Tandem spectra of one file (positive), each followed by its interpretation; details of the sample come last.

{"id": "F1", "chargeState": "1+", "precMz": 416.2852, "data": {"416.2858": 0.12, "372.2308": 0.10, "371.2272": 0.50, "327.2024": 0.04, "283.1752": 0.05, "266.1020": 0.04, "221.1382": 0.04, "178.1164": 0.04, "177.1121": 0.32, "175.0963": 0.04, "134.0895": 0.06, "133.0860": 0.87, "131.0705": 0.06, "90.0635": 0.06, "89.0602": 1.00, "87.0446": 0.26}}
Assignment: Precursor loses C2H7N to 371.2272. Fragments: 371.2272 C16H35O9+, 177.1121 C8H17O4+, 133.0860 C6H13O3+, 89.0602 C4H9O2+. Ion C18H42NO9+, likely [M+NH4]+ of C18H38O9; structure open. Class: Organooxygen compounds. (p = 0.84). Elutes at 2.1 min.
Ranked candidates for C18H38O9 [M+NH4]+: 0.41 3,6,9,12,15,18,21,24-octaoxahexacosan-1-ol, CCOCCOCCOCCOCCOCCOCCOCCOCCO | 0.59 not listed

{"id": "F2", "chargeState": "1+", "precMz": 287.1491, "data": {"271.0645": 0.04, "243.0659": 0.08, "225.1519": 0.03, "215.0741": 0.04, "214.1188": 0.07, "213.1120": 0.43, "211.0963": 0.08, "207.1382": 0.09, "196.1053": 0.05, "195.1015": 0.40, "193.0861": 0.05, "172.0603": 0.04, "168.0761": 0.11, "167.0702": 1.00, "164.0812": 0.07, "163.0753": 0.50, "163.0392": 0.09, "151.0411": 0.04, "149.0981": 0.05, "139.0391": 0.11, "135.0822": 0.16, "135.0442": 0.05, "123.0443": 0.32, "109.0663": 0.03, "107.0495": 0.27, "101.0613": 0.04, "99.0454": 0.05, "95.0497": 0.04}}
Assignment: Fragment formulas: 213.1120 C11H17O4+, 195.1015 C11H15O3+, 167.0702 C9H11O3+, 123.0443 C7H7O2+. Ion C14H23O6+, likely [M+H]+ of C14H22O6; structure open. (p = 0.87). Elutes at 2.1 min.
Ranked candidates for C14H22O6 [M+H]+: 0.14 COc1cc(CCCO)cc(OC)c1OC(CO)CO | 0.86 not listed

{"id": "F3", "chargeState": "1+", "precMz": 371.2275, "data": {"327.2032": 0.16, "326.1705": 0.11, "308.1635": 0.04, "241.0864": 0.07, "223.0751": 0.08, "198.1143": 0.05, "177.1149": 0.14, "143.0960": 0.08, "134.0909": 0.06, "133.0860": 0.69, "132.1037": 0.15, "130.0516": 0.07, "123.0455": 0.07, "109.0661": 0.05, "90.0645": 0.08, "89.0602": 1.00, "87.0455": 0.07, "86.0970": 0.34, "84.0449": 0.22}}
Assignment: Precursor loses C2H7N to 326.1705. Low-mass fragments fit 133.0860 C6H13O3+, 89.0602 C4H9O2+, 86.0970 C5H12N+. Possible markers: 133.0860 (polyethylene glycol unit), 89.0602 (polyethylene glycol unit), 86.0970 (leucine or isoleucine immonium). No formula scored well. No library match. Elutes at 2.1 min.

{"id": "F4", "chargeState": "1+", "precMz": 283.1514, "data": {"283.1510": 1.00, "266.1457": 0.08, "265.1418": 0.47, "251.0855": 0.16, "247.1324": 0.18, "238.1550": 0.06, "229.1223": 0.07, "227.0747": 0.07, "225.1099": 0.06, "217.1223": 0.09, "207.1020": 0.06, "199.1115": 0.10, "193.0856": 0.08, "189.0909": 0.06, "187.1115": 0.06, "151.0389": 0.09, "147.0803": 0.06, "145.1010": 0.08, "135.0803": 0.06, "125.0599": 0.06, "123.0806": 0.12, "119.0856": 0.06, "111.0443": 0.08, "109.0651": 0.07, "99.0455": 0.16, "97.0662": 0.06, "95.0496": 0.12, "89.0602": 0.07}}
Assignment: Precursor loses H2O to 265.1418. Tentative composition C13H24NaO5+. This scan alone may not settle the call. (p = 0.81). Elutes at 2.1 min.

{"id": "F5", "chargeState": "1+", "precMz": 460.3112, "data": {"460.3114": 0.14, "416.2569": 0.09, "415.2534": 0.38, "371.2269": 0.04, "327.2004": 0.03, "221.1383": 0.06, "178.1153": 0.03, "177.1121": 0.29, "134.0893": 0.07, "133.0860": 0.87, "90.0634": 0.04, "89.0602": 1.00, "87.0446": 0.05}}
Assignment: Precursor loses C2H7N to 415.2534. Tentatively PEG-10EO, CCOCCOCCOCCOCCOCCOCCOCCOCCOCCO (C20H42O10, [M+NH4]+). Class: Organooxygen compounds. (p = 0.55). Elutes at 2.1 min.
Ranked candidates for C20H42O10 [M+NH4]+: 0.55 PEG-10EO, CCOCCOCCOCCOCCOCCOCCOCCOCCOCCO | 0.45 not listed

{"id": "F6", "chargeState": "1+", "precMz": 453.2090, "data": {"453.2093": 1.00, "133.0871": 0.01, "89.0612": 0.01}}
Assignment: Tentative composition C18H38KO10+. This ion alone may not settle the call. Elutes at 2.1 min.

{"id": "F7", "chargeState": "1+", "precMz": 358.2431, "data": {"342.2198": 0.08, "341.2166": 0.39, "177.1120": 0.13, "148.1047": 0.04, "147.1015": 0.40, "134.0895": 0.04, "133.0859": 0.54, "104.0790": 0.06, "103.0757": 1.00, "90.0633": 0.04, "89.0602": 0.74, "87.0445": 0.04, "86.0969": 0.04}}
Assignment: Precursor loses NH3 to 341.2166. Likely COCCOCCOCCOCCOCCOCCOCCO (C15H32O8, [M+NH4]+). Class: Organooxygen compounds. (p = 0.76). Elutes at 2.2 min.
Ranked candidates for C15H32O8 [M+NH4]+: 0.76 COCCOCCOCCOCCOCCOCCOCCO | 0.24 not listed

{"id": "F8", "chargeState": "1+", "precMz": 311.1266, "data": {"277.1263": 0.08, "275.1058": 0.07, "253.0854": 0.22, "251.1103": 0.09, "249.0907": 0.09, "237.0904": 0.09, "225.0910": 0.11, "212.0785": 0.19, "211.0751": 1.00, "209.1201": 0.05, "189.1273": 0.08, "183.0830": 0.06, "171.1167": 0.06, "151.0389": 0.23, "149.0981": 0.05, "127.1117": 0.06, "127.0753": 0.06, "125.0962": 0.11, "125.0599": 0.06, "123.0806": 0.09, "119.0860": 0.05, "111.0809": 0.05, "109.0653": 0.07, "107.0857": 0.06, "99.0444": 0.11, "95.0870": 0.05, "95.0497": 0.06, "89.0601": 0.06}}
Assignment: Low-mass fragments fit 125.0962 C8H13O+, 123.0806 C8H11O+, 99.0444 C5H7O2+. Tentative formulas, best first: C19H19O4+, score 0.19. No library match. Elutes at 2.2 min.

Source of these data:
Listed for the study as a whole: Homo sapiens, environmental samples
Mass spectrometer: Orbitrap (Q-Exactive)
Preparation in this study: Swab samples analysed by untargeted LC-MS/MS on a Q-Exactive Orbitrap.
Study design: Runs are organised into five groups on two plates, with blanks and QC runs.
Run details: material: swab
